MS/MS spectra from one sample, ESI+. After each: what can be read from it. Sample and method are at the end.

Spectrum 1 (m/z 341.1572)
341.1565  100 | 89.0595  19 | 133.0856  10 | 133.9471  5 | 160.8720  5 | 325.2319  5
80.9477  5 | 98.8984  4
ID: Low-mass fragments fit 133.0856 C6H13O3+, 89.0595 C4H9O2+. Commonly read as 133.0856 (polyethylene glycol unit), 89.0595 (polyethylene glycol unit), though other structures fit. RT = 2.6 min

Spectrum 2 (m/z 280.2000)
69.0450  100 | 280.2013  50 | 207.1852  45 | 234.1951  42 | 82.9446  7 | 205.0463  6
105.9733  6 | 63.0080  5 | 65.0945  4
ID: Losses from the precursor: CH2O2 to 234.1951. Low-mass fragments fit 69.0450 C3H5N2+. RT = 2.8 min

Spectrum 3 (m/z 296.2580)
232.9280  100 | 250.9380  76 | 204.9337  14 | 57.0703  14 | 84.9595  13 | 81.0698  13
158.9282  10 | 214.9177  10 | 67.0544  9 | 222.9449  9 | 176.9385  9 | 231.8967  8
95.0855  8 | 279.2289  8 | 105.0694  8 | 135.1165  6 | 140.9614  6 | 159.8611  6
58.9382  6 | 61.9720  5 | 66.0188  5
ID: Likely inorganic or metal-containing ion. Confidence 0.80. RT = 5.3 min

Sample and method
Organism or sample type: Homo sapiens
MS platform: Q Exactive
Preparation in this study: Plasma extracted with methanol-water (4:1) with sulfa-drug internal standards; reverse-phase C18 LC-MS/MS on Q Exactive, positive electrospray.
Sample: extract: methanol-water (4:1); material: blood plasma; sampling clock time: 8:05; method: C18 positive mode Q Exactive; clinical group: healthy baseline; time: Visit1
Study: ONR Primary - Human-Plasma
